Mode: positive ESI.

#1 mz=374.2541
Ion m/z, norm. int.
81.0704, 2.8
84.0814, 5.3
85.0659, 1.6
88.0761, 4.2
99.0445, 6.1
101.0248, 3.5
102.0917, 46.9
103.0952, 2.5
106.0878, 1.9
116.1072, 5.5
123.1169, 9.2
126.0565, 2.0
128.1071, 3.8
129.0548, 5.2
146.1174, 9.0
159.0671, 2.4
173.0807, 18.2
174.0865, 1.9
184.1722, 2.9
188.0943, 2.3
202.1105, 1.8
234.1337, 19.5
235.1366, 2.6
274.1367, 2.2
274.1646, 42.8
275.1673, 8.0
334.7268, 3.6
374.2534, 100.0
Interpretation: Ion C19H36NO6+, likely [M+H]+ of C19H35NO6; structure open. tR 2.4 min.
Ranked candidates for C19H35NO6 [M+H]+: CCOC(=O)CCC(=O)OCCOCCN1C(C)(C)CC(O)CC1(C)C (in silico), p=9%; CCOC(=O)CCC(=O)OC(C)C1C(O)CC(C)(C)N(CCO)C1(C)C, p=4%; not listed, p=87%

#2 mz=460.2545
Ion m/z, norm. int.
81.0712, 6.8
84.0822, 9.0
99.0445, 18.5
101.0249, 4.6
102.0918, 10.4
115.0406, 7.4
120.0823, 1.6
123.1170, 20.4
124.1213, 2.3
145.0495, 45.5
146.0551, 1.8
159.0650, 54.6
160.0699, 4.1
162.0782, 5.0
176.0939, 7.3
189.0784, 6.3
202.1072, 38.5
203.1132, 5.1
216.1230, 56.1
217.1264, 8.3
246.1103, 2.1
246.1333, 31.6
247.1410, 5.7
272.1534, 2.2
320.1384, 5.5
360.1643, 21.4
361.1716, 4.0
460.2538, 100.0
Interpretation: Ion C22H38NO9+, likely [M+H]+ of C22H37NO9; structure open. This scan alone may not settle the call. tR 2.4 min.
Ranked candidates for C22H37NO9 [M+H]+: COC(=O)CCC(=O)OC1CC(C)(C)N(CCOC(=O)CCC(=O)OCCO)C(C)(C)C1 (in silico), p=15%; not listed, p=85%

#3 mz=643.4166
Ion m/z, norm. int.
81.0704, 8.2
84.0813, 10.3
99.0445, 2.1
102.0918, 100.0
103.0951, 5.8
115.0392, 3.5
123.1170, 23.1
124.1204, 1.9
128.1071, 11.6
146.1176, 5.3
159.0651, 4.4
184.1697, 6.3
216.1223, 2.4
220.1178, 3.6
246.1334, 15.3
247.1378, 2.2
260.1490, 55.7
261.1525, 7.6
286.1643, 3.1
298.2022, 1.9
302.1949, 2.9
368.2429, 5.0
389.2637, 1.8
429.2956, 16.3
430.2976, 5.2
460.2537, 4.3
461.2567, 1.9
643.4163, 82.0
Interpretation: Small ions: 146.1176 C7H16NO2+, 128.1071 C7H14NO+, 102.0918 C5H12NO+, 84.0813 C5H10N+, 81.0704 C6H9+. Formula candidates: C33H59N2O10+ (88% of fragment height). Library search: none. tR 2.4 min.

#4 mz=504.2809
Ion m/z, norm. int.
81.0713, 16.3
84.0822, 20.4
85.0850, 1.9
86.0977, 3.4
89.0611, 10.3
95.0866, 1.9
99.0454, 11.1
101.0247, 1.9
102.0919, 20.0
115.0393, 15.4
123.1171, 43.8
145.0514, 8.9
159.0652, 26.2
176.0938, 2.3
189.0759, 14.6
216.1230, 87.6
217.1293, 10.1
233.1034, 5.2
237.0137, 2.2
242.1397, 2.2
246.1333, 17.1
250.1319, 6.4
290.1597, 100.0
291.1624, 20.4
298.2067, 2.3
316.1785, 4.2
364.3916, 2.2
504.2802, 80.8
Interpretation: Small ions: 145.0514 C7H5N4+, 115.0393 C5H7O3+, 102.0919 C5H12NO+. Formula: undetermined. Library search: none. tR 2.4 min.

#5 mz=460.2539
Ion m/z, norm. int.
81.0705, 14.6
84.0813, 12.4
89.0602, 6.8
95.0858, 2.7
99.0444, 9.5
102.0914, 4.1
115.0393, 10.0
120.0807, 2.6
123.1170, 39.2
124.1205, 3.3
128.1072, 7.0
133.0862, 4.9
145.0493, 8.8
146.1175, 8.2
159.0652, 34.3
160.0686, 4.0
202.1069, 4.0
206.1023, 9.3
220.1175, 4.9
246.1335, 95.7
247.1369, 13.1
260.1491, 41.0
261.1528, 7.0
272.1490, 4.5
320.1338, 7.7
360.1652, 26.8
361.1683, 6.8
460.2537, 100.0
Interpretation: Ion C22H38NO9+, likely [M+H]+ of C22H37NO9; structure open. This scan alone may not settle the call. tR 2.5 min.
Ranked candidates for C22H37NO9 [M+H]+: COC(=O)CCC(=O)OCCOC(=O)CCC(=O)OCCN1C(C)(C)CC(O)CC1(C)C (in silico), p=13%; not listed, p=87%

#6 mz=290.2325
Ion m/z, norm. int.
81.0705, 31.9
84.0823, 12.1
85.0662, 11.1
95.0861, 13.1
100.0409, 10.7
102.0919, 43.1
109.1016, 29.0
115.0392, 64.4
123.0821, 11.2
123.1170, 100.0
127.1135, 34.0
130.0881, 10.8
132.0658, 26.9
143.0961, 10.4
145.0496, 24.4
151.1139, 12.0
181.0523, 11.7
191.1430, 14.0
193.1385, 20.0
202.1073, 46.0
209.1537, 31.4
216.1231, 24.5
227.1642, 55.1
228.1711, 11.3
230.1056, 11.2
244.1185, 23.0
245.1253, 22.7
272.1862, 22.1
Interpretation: Composition C15H32NO4+; not identified further. This scan alone may not settle the call. tR 2.5 min.

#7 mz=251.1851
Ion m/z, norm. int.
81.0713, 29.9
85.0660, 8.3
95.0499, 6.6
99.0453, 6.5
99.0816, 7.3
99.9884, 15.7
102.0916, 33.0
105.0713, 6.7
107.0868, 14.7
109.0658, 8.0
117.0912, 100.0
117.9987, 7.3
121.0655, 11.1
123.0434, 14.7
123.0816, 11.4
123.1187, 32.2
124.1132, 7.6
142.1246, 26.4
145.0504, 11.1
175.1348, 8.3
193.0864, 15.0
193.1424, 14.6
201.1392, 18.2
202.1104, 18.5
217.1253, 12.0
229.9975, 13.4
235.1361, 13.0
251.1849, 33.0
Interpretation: Composition C12H27O5+; not identified further. This scan alone may not settle the call. tR 2.5 min.

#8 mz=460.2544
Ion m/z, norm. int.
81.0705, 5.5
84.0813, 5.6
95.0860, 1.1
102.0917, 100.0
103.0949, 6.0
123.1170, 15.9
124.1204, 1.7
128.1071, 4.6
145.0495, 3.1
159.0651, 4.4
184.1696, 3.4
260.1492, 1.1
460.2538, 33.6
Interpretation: Ion formula probably C22H38NO9+. This scan alone may not settle the call. tR 2.6 min.
Ranked candidates for C22H37NO9 [M+H]+: COC(=O)CCC(=O)OCCOC(=O)CCC(=O)OCCN1C(C)(C)CC(O)CC1(C)C (in silico), p=11%; not listed, p=89%

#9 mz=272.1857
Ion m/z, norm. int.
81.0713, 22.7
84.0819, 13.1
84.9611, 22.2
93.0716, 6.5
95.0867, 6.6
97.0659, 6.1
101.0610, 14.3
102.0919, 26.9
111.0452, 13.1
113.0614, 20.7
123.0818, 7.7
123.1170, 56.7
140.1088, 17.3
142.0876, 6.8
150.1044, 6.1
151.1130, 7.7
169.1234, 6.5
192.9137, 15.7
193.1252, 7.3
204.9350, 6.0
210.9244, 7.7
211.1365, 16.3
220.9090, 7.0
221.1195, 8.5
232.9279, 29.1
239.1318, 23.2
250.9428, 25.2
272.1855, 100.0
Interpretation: Composition C14H26NO4+; not identified further. This scan alone may not settle the call. tR 2.6 min.

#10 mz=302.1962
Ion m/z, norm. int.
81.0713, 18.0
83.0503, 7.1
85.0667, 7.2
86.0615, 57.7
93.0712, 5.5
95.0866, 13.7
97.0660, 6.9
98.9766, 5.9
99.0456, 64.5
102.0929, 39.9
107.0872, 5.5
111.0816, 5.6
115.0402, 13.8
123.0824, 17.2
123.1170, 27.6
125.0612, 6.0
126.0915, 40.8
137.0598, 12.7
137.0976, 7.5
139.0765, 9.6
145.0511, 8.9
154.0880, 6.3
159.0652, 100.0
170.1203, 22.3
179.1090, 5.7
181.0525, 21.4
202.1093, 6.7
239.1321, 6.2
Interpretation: Small ions: 145.0511 C7H5N4+, 126.0915 C7H12NO+. Formula: undetermined. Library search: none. tR 2.6 min.

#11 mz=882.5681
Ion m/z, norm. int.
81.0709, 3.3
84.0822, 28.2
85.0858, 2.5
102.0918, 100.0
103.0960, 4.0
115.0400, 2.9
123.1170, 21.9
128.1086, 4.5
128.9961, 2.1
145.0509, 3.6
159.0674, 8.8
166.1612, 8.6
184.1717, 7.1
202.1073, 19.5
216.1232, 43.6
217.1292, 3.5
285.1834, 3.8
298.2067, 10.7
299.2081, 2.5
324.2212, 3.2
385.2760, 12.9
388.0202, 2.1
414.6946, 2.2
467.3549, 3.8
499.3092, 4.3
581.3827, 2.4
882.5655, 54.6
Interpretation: Small ions: 102.0918 C5H12NO+. Formula: undetermined. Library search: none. tR 2.6 min.

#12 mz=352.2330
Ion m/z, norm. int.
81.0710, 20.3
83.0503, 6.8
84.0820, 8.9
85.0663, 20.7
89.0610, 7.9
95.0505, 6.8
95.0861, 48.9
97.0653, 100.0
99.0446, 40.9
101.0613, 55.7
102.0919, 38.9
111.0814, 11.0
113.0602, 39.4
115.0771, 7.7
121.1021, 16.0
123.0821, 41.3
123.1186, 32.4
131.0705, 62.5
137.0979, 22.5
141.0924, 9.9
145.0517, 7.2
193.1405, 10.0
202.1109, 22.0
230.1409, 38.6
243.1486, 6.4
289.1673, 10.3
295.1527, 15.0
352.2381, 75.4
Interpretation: Small ions: 131.0705 C6H11O3+, 113.0602 C6H9O2+, 99.0446 C5H7O2+, 97.0653 C6H9O+, 95.0861 C7H11+. Formula: undetermined. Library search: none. tR 2.6 min.

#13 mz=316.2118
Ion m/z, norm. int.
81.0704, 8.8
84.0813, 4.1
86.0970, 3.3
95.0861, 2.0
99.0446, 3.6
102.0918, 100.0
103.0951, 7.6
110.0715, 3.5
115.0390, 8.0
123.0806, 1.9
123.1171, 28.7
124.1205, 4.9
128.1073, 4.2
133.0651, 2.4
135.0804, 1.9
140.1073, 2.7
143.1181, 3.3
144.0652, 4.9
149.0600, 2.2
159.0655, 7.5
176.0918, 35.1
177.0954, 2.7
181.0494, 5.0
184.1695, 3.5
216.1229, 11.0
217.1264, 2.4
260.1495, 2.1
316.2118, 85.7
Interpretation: Assigned ions: 176.0918 C7H14NO4+, 102.0918 C5H12NO+. [M+H]+ of C16H29NO5; a weak lead is COC(=O)CCC(=O)OCCN1C(C)(C)CC(O)CC1(C)C or something close to it. tR 2.6 min.
Ranked candidates for C16H29NO5 [M+H]+: COC(=O)CCC(=O)OCCN1C(C)(C)CC(O)CC1(C)C, p=26%; C=C(CC(=O)OC)OOCCN1C(C)(C)CC(O)CC1(C)C, p=5%; not listed, p=69%

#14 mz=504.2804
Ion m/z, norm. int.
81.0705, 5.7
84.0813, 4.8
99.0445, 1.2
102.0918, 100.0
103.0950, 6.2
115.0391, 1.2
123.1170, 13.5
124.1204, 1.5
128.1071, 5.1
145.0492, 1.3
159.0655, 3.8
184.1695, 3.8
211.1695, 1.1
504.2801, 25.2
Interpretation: Small ions: 128.1071 C7H14NO+, 102.0918 C5H12NO+, 81.0705 C6H9+. Formula candidates: C24H42NO10+ (85% of fragment height). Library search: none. tR 2.7 min.

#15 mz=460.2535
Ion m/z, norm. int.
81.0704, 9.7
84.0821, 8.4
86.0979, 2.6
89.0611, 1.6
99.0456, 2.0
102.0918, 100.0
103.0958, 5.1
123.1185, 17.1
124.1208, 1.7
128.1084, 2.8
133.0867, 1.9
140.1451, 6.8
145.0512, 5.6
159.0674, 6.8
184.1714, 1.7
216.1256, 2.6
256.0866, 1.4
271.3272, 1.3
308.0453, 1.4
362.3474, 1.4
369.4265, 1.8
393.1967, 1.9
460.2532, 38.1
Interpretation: Small ions: 145.0512 C7H5N4+, 102.0918 C5H12NO+, 81.0704 C6H9+. Formula: undetermined. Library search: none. tR 2.7 min.

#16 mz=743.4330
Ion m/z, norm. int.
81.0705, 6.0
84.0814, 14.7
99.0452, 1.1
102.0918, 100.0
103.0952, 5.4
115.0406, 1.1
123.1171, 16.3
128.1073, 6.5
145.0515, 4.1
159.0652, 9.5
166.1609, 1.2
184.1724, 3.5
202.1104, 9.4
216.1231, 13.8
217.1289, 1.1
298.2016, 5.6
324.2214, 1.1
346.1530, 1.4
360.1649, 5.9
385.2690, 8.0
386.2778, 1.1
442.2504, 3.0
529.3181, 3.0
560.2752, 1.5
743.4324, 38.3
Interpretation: Small ions: 128.1073 C7H14NO+, 102.0918 C5H12NO+, 84.0814 C5H10N+, 81.0705 C6H9+. Formula: undetermined. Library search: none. tR 2.7 min.

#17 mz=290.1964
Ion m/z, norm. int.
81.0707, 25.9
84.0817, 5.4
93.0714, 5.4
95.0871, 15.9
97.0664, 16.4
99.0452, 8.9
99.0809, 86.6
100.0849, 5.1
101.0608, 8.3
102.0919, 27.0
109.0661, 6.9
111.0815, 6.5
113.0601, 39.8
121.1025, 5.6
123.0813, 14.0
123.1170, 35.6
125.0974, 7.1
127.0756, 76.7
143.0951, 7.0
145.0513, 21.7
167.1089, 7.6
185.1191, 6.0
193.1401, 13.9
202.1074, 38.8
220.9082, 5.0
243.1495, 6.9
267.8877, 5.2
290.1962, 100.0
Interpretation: Ion formula probably C14H28NO5+. This ion alone may not settle the call. tR 2.7 min.

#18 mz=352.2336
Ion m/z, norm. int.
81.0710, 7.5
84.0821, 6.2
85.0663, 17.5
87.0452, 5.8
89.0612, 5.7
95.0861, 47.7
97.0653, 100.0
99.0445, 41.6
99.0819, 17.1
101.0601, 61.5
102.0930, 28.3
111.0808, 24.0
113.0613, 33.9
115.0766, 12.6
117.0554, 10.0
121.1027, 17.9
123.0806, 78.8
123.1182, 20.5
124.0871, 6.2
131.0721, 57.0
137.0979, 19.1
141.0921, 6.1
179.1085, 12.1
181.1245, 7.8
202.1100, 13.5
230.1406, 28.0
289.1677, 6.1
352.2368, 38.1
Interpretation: Ion C16H34NO7+, likely [M+NH4]+ of C16H30O7; structure open. This scan alone may not settle the call. tR 2.7 min.

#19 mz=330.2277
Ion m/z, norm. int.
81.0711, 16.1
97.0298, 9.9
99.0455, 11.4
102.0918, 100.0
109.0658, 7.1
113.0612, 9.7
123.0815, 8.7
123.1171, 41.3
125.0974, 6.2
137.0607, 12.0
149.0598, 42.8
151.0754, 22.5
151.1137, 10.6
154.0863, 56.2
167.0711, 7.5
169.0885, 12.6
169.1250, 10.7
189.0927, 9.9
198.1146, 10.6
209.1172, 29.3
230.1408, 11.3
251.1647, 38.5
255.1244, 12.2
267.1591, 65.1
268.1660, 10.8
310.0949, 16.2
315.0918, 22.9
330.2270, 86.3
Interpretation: Fragment formulas: 267.1591 C15H23O4+, 154.0863 C8H12NO2+, 102.0918 C5H12NO+. Ion formula probably C17H32NO5+. tR 2.7 min.
Ranked candidates for C17H28O5 [M+NH4]+: Arteether, CCOC1OC2OC3(C)CCC4C(C)CCC(C1C)C24OO3, p=20%; not listed, p=80%

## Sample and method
Listed for the study as a whole: Homo sapiens, environmental samples
Instrument: Orbitrap (Q-Exactive)
Preparation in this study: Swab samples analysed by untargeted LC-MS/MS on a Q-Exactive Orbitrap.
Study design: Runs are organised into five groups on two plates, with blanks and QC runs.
Sample: material: swab
MassIVE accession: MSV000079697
